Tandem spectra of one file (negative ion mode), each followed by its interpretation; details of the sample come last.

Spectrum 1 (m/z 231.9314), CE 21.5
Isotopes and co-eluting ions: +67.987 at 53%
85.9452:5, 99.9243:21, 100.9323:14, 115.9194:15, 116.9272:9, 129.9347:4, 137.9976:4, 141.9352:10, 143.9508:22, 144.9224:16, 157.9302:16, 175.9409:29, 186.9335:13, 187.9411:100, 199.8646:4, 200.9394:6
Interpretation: Reads as inorganic or metal-containing ion. Eluted at 2228 s.

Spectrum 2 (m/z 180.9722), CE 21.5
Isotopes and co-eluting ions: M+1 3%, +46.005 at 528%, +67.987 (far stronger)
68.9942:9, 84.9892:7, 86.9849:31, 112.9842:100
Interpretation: Reads as inorganic or metal-containing ion. Eluted at 2228 s.

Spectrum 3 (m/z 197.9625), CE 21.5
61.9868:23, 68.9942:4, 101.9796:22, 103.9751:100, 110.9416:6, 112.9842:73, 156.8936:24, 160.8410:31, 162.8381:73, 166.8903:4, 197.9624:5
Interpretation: Reads as inorganic or metal-containing ion. The spectrum may be mixed. Eluted at 2228 s.

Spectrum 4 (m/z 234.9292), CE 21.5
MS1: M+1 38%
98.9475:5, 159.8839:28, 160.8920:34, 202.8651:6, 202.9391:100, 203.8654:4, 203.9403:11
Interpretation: Reads as inorganic or metal-containing ion. Eluted at 2228 s.

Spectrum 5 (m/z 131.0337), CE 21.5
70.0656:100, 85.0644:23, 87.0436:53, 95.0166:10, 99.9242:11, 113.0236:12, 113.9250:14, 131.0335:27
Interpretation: Neutral losses: CO2 to 87.0436. No formula scored well. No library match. The spectrum may be mixed. Eluted at 2229 s.

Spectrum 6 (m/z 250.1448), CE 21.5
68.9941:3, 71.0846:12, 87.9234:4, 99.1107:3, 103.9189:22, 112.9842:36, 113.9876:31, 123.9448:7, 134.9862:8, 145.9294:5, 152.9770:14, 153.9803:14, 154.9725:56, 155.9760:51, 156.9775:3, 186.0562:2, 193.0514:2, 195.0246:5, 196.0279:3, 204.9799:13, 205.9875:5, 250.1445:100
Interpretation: Reads as inorganic or metal-containing ion. The spectrum may be mixed. Eluted at 2229 s.

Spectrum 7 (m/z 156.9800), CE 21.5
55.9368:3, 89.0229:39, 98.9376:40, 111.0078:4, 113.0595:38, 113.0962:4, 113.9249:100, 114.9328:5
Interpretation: Reads as inorganic or metal-containing ion. A better scan would help confirm this. The spectrum may be mixed. Eluted at 2229 s.

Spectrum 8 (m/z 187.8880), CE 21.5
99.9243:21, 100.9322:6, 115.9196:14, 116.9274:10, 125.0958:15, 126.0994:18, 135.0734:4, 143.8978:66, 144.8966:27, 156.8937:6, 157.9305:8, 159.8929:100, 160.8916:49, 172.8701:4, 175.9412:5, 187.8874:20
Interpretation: Reads as inorganic or metal-containing ion. The spectrum may be mixed. Eluted at 2229 s.

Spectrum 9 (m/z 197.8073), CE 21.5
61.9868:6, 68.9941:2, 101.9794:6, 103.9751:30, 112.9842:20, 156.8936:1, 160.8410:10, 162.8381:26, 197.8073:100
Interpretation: Reads as inorganic or metal-containing ion. Eluted at 2229 s.

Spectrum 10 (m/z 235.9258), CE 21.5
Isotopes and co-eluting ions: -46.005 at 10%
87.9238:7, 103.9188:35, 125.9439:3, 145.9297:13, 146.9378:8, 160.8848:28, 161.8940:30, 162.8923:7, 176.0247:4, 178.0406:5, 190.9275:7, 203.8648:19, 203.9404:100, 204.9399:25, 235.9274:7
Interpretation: Reads as inorganic or metal-containing ion. Eluted at 2229 s.

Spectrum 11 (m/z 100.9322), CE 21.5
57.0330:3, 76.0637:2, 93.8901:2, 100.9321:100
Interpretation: Reads as inorganic or metal-containing ion. A better scan would help confirm this. Eluted at 2229 s.

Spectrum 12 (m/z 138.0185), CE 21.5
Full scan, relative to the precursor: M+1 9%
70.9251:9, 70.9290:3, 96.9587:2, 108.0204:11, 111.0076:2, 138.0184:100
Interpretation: Reads as inorganic or metal-containing ion. A better scan would help confirm this. Eluted at 2230 s.

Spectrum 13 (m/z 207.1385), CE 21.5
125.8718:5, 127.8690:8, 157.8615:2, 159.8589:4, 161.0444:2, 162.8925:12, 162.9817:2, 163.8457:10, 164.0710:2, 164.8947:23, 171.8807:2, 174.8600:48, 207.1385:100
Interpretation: Ion formula C13H19O2-; adduct and structure open. May be an in-source fragment. The spectrum may be mixed. Eluted at 2230 s.

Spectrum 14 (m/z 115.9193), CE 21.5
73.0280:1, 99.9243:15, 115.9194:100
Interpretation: Reads as inorganic or metal-containing ion. A better scan would help confirm this. Eluted at 2231 s.

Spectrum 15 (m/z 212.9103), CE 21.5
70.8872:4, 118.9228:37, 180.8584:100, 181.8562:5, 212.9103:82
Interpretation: Reads as inorganic or metal-containing ion. The spectrum may be mixed. Eluted at 2231 s.

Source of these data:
Species: Solanum lycopersicum
Acquired on: Thermo Q Exactive Plus Orbitrap
Run details: extract: isopropanol/chloroform/methanol lipid extraction; treatment: control (no waterlogging); material: roots; strain: Moneymaker; method: C30 reversed phase, negative mode; chromatography: Reversed phase; Thermo Accucore C30 (150 x 2.1mm,2.6um)
Study: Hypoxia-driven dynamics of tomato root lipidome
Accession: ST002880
